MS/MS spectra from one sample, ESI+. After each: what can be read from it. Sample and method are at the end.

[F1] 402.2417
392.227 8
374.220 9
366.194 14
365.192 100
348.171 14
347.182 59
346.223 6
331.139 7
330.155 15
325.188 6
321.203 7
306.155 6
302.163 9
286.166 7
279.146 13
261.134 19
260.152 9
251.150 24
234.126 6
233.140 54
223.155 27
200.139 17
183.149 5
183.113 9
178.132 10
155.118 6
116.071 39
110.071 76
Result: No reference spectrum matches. No confident formula. By mass alone: 155.118 C8H15N2O+, 116.071 C5H10NO2+. Observed at 3.7 min.

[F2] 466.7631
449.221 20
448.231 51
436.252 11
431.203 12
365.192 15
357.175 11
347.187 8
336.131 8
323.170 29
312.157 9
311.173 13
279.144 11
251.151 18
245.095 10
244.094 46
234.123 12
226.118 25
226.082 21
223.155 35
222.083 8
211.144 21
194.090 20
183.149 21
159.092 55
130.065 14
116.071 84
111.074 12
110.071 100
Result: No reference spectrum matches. No confident formula. By mass alone: 159.092 C10H11N2+, 130.065 C9H8N+, 116.071 C5H10NO2+, 110.071 C5H8N3+. Commonly read as 159.092 (tryptophan immonium), 110.071 (histidine immonium), though other structures fit. Observed at 3.8 min.

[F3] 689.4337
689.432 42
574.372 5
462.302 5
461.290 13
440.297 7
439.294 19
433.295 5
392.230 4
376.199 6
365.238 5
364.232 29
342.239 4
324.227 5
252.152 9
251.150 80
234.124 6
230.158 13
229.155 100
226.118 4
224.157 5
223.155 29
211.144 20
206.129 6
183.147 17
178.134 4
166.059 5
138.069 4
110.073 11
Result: [M+H]+ of C34H56N8O7; a weak lead is CC(C)CC(N)C(=O)NC(Cc1cnc[nH]1)C(=O)NC(CC(C)C)C(=O)N1CCCC1C(=O)NC(CC(C)C)C(=O)N1CCCC1C(=O)O or something close to it. Likely class: Polypeptides. Observed at 3.8 min.
Structure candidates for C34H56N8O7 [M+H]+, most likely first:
CC(C)CC(N)C(=O)NC(Cc1cnc[nH]1)C(=O)NC(CC(C)C)C(=O)N1CCCC1C(=O)NC(CC(C)C)C(=O)N1CCCC1C(=O)O 0.37
none of these 0.63
Peak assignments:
689.432 C34H57N8O7+ precursor
461.290 C27H41O6+
392.230 C19H30N5O4+
376.199 C18H26N5O4+
365.238 C15H33N4O6+
234.124 C12H16N3O2+
229.155 C11H21N2O3+
211.144 C11H19N2O2+
206.129 C11H16N3O+

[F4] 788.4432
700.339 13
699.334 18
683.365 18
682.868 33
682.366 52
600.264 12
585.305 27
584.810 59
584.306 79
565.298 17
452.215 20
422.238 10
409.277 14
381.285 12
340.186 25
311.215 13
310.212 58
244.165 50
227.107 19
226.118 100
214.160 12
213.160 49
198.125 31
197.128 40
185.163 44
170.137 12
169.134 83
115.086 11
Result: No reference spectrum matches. No confident formula. By mass alone: 169.134 C9H17N2O+, 115.086 C5H11N2O+. Observed at 3.8 min.

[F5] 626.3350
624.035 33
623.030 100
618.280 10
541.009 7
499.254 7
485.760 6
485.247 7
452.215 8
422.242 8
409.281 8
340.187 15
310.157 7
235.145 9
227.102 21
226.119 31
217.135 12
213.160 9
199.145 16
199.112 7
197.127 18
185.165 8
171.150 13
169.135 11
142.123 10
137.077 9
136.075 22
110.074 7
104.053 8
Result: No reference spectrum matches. No confident formula. By mass alone: 171.150 C9H19N2O+, 142.123 C8H16NO+. Observed at 3.8 min.

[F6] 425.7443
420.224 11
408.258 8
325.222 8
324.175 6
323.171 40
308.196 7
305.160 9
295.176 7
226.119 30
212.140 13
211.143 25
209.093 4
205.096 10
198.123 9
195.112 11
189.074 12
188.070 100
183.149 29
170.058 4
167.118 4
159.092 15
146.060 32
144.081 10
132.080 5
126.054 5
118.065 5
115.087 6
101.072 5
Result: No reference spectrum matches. No confident formula. By mass alone: 159.092 C10H11N2+, 144.081 C10H10N+, 132.080 C9H10N+, 115.087 C5H11N2O+. Commonly read as 159.092 (tryptophan immonium), though other structures fit. Observed at 3.8 min.

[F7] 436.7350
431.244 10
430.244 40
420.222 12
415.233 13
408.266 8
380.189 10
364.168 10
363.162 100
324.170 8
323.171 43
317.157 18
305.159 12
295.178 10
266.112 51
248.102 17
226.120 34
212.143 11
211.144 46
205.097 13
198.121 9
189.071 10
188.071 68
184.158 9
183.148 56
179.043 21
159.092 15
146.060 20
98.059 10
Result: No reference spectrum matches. No confident formula. By mass alone: 159.092 C10H11N2+. Observed at 3.9 min.

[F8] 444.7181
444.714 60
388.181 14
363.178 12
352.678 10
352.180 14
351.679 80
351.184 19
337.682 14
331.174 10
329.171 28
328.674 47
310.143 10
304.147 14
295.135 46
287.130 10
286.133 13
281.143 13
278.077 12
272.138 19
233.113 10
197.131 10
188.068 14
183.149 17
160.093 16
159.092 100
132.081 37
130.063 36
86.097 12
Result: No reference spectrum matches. No confident formula. By mass alone: 132.081 C9H10N+, 86.097 C5H12N+. Observed at 3.9 min.

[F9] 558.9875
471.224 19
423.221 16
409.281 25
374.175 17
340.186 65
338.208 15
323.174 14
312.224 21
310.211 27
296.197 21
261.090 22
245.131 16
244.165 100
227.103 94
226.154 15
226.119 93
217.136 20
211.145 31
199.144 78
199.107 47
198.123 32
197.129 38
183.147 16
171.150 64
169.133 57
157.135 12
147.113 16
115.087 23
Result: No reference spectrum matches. No confident formula. By mass alone: 147.113 C6H15N2O2+, 115.087 C5H11N2O+. Observed at 3.9 min.

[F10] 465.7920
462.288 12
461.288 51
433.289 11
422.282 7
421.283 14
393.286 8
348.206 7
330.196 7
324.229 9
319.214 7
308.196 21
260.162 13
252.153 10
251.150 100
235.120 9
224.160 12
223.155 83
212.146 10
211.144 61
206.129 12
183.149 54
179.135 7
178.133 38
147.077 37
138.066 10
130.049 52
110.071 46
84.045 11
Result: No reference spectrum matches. No confident formula. By mass alone: 147.077 C5H11N2O3+, 130.049 C5H8NO3+, 84.045 C4H6NO+. Observed at 4.0 min.

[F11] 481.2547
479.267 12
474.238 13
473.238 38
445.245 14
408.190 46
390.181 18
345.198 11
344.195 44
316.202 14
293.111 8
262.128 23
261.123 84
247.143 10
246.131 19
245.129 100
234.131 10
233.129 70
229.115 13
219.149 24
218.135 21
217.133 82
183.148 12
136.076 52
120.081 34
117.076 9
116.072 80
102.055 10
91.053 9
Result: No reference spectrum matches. No confident formula. By mass alone: 136.076 C8H10NO+, 120.081 C8H10N+, 102.055 C4H8NO2+. Commonly read as 136.076 (tyrosine immonium), 120.081 (phenylalanine immonium), though other structures fit. Observed at 4.0 min.

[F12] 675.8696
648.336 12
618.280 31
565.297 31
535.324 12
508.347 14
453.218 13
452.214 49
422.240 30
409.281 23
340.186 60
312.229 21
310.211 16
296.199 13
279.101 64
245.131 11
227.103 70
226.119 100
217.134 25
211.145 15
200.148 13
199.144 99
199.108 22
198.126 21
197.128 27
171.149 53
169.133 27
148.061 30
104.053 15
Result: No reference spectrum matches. No confident formula. Observed at 4.0 min.

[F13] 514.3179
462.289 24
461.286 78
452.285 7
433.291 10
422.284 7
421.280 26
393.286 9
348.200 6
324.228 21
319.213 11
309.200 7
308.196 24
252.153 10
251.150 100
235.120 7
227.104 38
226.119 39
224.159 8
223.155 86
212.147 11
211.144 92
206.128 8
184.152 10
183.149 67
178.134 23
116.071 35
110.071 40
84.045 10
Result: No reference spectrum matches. No confident formula. By mass alone: 116.071 C5H10NO2+, 110.071 C5H8N3+. Commonly read as 110.071 (histidine immonium), though other structures fit. Observed at 4.0 min.

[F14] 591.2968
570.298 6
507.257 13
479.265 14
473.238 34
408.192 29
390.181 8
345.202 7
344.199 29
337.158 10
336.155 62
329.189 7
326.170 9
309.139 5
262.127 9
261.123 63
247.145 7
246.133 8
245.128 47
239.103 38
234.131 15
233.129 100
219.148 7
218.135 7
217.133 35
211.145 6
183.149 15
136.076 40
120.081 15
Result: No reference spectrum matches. No confident formula. By mass alone: 136.076 C8H10NO+, 120.081 C8H10N+. Commonly read as 136.076 (tyrosine immonium), though other structures fit. Observed at 4.0 min.

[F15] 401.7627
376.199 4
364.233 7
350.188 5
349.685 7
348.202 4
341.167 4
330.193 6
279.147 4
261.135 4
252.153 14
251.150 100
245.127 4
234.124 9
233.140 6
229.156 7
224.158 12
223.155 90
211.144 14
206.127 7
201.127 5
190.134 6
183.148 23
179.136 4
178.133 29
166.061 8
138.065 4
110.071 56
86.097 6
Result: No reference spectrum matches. No confident formula. By mass alone: 110.071 C5H8N3+, 86.097 C5H12N+. Commonly read as 110.071 (histidine immonium), though other structures fit. Observed at 4.1 min.

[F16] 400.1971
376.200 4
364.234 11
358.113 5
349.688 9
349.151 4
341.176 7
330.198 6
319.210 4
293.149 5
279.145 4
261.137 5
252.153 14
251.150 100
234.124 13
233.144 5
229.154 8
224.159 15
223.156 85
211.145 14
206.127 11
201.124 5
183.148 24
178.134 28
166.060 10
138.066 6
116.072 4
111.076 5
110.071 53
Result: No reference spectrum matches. Formula candidates: C20H26N5O4+ 0.12. By mass alone: 138.066 C6H8N3O+. Observed at 4.1 min.

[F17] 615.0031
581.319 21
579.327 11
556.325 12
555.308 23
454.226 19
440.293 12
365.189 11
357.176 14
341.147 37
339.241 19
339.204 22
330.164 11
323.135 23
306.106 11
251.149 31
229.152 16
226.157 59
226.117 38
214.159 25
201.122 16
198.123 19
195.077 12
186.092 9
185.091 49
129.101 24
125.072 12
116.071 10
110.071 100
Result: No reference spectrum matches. No confident formula. By mass alone: 125.072 C6H9N2O+, 116.071 C5H10NO2+, 110.071 C5H8N3+. Commonly read as 110.071 (histidine immonium), though other structures fit. Observed at 4.1 min.

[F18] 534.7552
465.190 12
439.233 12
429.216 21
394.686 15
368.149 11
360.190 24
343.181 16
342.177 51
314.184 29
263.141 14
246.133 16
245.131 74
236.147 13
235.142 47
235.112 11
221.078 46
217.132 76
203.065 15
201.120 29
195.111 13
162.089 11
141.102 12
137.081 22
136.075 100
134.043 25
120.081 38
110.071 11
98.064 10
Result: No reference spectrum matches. No confident formula. By mass alone: 141.102 C7H13N2O+, 120.081 C8H10N+. Commonly read as 120.081 (phenylalanine immonium), though other structures fit. Observed at 4.1 min.

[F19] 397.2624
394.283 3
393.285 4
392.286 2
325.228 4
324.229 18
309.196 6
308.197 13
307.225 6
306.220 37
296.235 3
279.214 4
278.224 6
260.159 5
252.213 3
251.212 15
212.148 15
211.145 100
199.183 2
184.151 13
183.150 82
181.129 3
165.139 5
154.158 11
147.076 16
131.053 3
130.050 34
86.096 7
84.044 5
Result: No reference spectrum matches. No confident formula. By mass alone: 147.076 C5H11N2O3+, 130.050 C5H8NO3+, 86.096 C5H12N+, 84.044 C4H6NO+. Observed at 4.2 min.

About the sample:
Species: Homo sapiens
Mass spectrometer: maXis
Sample: clinical group: healthy; material: breast milk; method: positive ESI, C18 RP-UPLC, maXis Impact, 10 uL injection; extract: methanol-water (4:1)
Repository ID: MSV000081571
